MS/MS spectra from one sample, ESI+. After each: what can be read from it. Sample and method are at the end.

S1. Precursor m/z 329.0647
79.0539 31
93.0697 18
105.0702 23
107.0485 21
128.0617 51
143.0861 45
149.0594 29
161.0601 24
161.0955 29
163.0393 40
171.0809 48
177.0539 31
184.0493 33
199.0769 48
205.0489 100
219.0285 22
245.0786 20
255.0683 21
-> Ion formula probably C17H13O7+. Elutes at 5.3 min.
Peak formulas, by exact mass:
- 79.0539: C6H7+
- 107.0485: C7H7O+
- 128.0617: C10H8+•
- 149.0594: C9H9O2+
- 161.0601: C10H9O2+
- 163.0393: C9H7O3+
- 177.0539: C10H9O3+
- 199.0769: C13H11O2+
- 205.0489: C11H9O4+
- 219.0285: C11H7O5+

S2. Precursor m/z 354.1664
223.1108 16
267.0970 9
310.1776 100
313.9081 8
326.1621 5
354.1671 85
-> Ion formula probably C19H25NNaO4+. Elutes at 5.0 min.
Peak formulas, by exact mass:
- 310.1776: C18H25NNaO2+ (CO2 lost)
- 354.1671: precursor

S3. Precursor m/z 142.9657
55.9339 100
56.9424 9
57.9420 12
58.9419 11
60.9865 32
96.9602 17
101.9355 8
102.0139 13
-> Ion formula probably C3H5Cl2O2+. Some main peaks are unassigned, so the spectrum may be mixed. Elutes at 13.7 min.

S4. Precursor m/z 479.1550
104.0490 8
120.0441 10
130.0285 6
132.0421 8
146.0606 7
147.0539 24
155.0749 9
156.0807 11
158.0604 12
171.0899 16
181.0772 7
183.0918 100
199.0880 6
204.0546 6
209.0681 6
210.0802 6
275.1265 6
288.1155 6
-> Likely formula C24H22N4O7 ([M+H]+, ion C24H23N4O7+). Likely class: Carboxylic acids and derivatives. Elutes at 4.7 min.
Chance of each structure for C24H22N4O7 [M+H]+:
- COC(=O)C(CC1(O)c2ccccc2N2C(=O)C(C)(C(=O)O)NC21)n1cnc2ccccc2c1=O (in silico), p=11%
- CC(=O)ON1C(C)C(=O)N2c3ccccc3C(O)(CC(C(=O)O)n3cnc4ccccc4c3=O)C21 (in silico), p=4%
- not listed, p=85%
Peak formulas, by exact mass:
- 104.0490: C7H6N+
- 120.0441: C7H6NO+
- 146.0606: C9H8NO+
- 156.0807: C11H10N+
- 158.0604: C10H8NO+
- 181.0772: C12H9N2+
- 183.0918: C12H11N2+
- 199.0880: C12H11N2O+
- 209.0681: C8H9N4O3+

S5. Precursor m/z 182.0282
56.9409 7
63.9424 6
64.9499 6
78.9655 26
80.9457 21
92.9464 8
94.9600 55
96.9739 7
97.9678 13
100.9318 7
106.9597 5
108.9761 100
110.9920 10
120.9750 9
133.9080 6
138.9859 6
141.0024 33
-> Reads as inorganic or metal-containing ion. Elutes at 13.9 min.

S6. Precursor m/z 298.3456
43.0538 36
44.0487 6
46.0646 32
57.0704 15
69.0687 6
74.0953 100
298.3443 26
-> Ion formula C20H44N+; adduct and structure open. Elutes at 8.1 min.

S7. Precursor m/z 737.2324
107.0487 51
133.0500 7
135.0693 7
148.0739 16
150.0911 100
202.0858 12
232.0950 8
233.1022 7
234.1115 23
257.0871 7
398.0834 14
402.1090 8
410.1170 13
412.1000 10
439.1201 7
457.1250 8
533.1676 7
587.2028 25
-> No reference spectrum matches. Tentative formulas, best first: C40H37N2O12+, score 0.12. Elutes at 5.0 min.

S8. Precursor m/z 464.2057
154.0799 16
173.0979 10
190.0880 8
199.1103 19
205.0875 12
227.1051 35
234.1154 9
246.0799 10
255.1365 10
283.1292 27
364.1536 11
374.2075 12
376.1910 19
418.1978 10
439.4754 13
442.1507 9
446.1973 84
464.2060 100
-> Ion formula probably C27H30NO6+. A better scan would help confirm this. Elutes at 5.1 min.

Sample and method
Source: Penicillium atrosanguineum
MS platform: 6545 Q-TOF LC/MS
Preparation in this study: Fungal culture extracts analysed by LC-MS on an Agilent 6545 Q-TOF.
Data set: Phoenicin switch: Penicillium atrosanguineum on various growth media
